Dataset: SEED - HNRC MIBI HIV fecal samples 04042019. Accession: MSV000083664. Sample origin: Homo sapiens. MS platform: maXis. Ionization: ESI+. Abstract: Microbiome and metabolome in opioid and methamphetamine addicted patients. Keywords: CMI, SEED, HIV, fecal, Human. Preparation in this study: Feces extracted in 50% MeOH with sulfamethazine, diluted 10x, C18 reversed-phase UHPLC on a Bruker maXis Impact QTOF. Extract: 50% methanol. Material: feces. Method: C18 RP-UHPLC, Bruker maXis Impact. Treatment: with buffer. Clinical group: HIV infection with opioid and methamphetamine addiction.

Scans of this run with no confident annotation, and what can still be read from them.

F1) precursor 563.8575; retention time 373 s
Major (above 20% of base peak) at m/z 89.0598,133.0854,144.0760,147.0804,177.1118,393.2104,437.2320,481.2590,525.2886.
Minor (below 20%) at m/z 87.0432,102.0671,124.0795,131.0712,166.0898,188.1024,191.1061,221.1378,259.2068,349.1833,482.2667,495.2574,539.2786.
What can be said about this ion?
Low-mass fragments fit 144.0760 C5H10N3O2+, 89.0598 C4H9O2+, 87.0432 C4H7O2+. Often a marker: 89.0598 (polyethylene glycol unit); isomers are possible.

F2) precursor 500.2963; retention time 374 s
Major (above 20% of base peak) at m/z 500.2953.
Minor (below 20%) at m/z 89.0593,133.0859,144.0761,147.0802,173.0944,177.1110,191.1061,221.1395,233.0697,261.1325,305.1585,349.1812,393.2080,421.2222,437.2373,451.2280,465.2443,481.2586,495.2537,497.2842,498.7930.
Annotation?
Low-mass fragments fit 144.0761 C5H10N3O2+, 133.0859 C6H13O3+, 89.0593 C4H9O2+. Often a marker: 133.0859 (polyethylene glycol unit), 89.0593 (polyethylene glycol unit); isomers are possible.

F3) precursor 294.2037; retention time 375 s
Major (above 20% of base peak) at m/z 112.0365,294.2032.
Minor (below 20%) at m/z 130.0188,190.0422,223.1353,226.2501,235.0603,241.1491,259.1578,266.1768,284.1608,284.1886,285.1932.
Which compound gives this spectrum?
Tentatively N-Dodecanoyl-N-methylglycine, CCCCCCCCCCCC(=O)N(C)CC(=O)O or a related isomer (C15H29NO3, [M+Na]+).

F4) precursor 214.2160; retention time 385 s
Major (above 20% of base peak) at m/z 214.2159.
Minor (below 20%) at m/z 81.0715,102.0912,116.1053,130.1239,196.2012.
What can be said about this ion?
Likely formula C13H27NO ([M+H]+, ion C13H28NO+).

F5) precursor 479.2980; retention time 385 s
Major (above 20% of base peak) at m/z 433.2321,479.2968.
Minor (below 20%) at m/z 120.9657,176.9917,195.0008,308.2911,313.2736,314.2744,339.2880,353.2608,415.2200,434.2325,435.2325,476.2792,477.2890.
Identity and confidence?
Best ion formula, uncertain: C25H44NaO7+. This ion alone may not settle the call.

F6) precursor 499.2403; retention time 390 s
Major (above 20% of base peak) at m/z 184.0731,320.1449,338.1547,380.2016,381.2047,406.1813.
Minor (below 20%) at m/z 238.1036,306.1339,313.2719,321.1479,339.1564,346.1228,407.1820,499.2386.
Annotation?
Fragments: 406.1813 C25H25FNO3+, 346.1228 C22H17FNO2+, 320.1449 C21H19FNO+. [M+H]+ of C31H31FN2O3, probably CC(C)c1c(C(=O)Nc2ccccc2)c(-c2ccccc2)c(-c2ccc(F)cc2)n1CCCCC(=O)O. Likely class: Pyrroles.
Candidates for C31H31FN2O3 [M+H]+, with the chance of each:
  CC(C)c1c(C(=O)Nc2ccccc2)c(-c2ccccc2)c(-c2ccc(F)cc2)n1CCCCC(=O)O (0.73)
  other (0.27)

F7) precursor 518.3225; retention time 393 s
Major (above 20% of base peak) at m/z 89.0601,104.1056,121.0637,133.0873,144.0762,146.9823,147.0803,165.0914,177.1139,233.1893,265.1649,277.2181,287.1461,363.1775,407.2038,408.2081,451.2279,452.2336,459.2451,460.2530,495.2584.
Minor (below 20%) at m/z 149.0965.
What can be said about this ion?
Probably LPC 16:0, C24H50NO7P, as [M+Na]+. This scan alone may not settle the call.

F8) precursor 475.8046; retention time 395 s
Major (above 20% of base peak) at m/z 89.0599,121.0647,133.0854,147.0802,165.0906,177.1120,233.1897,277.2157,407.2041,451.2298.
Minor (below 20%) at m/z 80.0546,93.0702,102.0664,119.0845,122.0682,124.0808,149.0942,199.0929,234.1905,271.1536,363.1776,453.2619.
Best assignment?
Low-mass fragments fit 121.0647 C8H9O+, 119.0845 C9H11+, 93.0702 C7H9+, 89.0599 C4H9O2+. Often a marker: 89.0599 (polyethylene glycol unit); isomers are possible.

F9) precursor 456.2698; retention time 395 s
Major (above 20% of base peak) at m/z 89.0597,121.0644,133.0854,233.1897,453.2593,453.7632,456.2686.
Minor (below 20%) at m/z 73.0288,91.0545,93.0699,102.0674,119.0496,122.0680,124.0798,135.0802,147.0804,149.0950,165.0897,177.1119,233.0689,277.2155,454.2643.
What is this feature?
Low-mass fragments fit 121.0644 C8H9O+, 93.0699 C7H9+, 91.0545 C7H7+, 89.0597 C4H9O2+, 73.0288 C3H5O2+. Often a marker: 89.0597 (polyethylene glycol unit); isomers are possible.

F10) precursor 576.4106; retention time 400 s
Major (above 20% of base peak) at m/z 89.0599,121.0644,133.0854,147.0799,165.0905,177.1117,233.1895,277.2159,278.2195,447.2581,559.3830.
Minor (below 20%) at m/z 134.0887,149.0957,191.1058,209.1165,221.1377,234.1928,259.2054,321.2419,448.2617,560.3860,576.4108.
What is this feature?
Mass differences fit NH3 to 559.3830. Main product ions: 277.2159 C18H29O2+, 233.1895 C16H25O+, 165.0905 C10H13O2+, 133.0854 C6H13O3+, 121.0644 C8H9O+, 89.0599 C4H9O2+. Tentatively Anapoe-X-114, CC(C)(C)CC(C)(C)c1ccc(OCCOCCOCCOCCOCCOCCOCCOCCO)cc1 (C30H54O9, [M+NH4]+). Likely class: Benzene and substituted derivatives.
Candidates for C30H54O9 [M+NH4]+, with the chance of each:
  Anapoe-X-114, CC(C)(C)CC(C)(C)c1ccc(OCCOCCOCCOCCOCCOCCOCCOCCO)cc1 (0.59)
  other (0.41)

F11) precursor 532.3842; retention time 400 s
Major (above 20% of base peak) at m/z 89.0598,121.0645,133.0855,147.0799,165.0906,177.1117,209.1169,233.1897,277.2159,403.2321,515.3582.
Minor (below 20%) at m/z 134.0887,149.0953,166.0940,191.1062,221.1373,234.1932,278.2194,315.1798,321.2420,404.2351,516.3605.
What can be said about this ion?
Mass differences fit NH3 to 515.3582. [M+NH4]+ of C28H50O8, probably CC(C)(C)CC(C)(C)c1ccc(OCCOCCOCCOCCOCCOCCOCCO)cc1.
Candidates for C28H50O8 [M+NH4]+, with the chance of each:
  CC(C)(C)CC(C)(C)c1ccc(OCCOCCOCCOCCOCCOCCOCCO)cc1 (0.76)
  other (0.24)

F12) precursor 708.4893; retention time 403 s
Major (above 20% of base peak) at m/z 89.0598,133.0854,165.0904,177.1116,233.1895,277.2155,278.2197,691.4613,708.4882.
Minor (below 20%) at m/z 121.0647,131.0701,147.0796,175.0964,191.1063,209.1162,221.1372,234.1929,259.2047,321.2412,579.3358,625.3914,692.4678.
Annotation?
Mass differences fit NH3 to 691.4613. Peaks explained: 277.2155 C18H29O2+, 233.1895 C16H25O+, 133.0854 C6H13O3+. Likely formula C36H66O12 ([M+NH4]+, ion C36H70NO12+).
Candidates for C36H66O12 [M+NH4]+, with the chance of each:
  Octoxynol-11, CC(C)(C)CC(C)(C)c1ccc(OCCOCCOCCOCCOCCOCCOCCOCCOCCOCCOCCO)cc1 (0.41)
  CCCCCCCCc1ccc(OCCOCCOCCOCCOCCOCCOCCOCCOCCOCCOCCO)cc1 (0.20)
  other (0.39)

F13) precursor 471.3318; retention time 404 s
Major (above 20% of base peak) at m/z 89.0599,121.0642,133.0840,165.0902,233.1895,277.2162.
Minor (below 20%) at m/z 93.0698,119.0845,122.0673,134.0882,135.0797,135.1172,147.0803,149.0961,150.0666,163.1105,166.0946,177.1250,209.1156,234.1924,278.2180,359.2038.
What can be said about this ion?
Tentatively CC(C)(C)CC(C)(C)c1ccc(OCCOCCOCCOCCOCCOCCO)cc1 (C26H46O7, [M+H]+). Likely class: Benzene and substituted derivatives.
Candidates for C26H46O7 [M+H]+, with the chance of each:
  CC(C)(C)CC(C)(C)c1ccc(OCCOCCOCCOCCOCCOCCO)cc1 (0.62)
  other (0.38)

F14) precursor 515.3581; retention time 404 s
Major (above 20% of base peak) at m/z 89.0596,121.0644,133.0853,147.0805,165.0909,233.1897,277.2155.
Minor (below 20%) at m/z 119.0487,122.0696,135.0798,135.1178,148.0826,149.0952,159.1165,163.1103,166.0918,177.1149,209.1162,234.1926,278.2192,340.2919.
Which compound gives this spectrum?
Assigned ions: 277.2155 C18H29O2+, 233.1897 C16H25O+, 209.1162 C12H17O3+, 165.0909 C10H13O2+, 147.0805 C10H11O+, 121.0644 C8H9O+. Tentatively CC(C)(C)CC(C)(C)c1ccc(OCCOCCOCCOCCOCCOCCOCCO)cc1 (C28H50O8, [M+H]+). Likely class: Benzene and substituted derivatives.
Candidates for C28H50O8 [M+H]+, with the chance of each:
  CC(C)(C)CC(C)(C)c1ccc(OCCOCCOCCOCCOCCOCCOCCO)cc1 (0.64)
  CCCCCCCCc1ccc(OCCOCCOCCOCCOCCOCCOCCO)cc1 (0.03)
  other (0.33)

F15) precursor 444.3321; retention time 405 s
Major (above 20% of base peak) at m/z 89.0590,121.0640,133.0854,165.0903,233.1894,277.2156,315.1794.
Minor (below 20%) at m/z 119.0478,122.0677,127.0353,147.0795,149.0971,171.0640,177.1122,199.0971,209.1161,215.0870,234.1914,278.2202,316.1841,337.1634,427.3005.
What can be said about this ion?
Tentatively CC(C)(C)CC(C)(C)c1ccc(OCCOCCOCCOCCOCCO)cc1 (C24H42O6, [M+NH4]+).
Candidates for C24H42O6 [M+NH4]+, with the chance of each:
  CC(C)(C)CC(C)(C)c1ccc(OCCOCCOCCOCCOCCO)cc1 (0.68)
  CCCCCC(C)(C)c1ccc(OCCOCCOCCOCCOCCO)cc1 (0.04)
  other (0.28)

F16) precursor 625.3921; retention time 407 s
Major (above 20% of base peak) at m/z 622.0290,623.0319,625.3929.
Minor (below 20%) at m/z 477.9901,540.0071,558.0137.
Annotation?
Composition C32H58NaO10+; not identified further. This ion alone may not settle the call. Much of the strong signal is not assigned to this ion.

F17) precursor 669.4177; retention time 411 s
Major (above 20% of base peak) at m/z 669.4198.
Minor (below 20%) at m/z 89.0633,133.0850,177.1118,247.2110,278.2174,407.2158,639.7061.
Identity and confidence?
Composition C34H62NaO11+; not identified further. This ion alone may not settle the call.

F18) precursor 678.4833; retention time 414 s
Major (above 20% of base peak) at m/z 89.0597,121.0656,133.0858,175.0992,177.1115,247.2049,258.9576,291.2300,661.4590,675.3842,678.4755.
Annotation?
Low-mass fragments fit 133.0858 C6H13O3+, 89.0597 C4H9O2+. Often a marker: 133.0858 (polyethylene glycol unit), 89.0597 (polyethylene glycol unit); isomers are possible.

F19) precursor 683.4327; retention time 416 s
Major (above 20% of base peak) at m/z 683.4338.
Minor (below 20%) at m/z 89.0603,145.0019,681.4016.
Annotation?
Best ion formula, uncertain: C35H64NaO11+. This ion alone may not settle the call.

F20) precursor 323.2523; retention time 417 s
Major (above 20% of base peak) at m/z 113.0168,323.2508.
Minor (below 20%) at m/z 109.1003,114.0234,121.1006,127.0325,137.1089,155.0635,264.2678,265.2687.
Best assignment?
Low-mass fragments fit 121.1006 C9H13+, 109.1003 C8H13+. Formula candidates: C19H35N2S+ 0.22.

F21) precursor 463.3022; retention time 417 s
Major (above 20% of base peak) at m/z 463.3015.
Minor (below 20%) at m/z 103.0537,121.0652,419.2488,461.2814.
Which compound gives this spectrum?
Best ion formula, uncertain: C25H44NaO6+. This ion alone may not settle the call.

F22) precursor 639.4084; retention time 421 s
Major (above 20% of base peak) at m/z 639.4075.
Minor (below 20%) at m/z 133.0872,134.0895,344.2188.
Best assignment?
Best ion formula, uncertain: C35H59O10+.
